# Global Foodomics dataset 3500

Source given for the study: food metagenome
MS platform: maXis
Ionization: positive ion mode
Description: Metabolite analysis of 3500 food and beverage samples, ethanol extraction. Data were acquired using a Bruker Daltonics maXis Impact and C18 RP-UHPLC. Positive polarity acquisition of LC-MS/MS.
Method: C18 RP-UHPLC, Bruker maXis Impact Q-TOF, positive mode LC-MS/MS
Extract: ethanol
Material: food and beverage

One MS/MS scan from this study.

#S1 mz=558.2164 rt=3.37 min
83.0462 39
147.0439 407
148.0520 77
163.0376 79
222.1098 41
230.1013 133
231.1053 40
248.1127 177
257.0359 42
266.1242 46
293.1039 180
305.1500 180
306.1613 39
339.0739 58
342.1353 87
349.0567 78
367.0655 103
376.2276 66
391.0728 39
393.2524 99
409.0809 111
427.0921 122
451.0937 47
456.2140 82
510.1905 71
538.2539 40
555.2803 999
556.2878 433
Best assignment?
Best ion formula, uncertain: C25H36NO13+. A better scan would help confirm this. Much of the strong signal is not assigned to this ion.
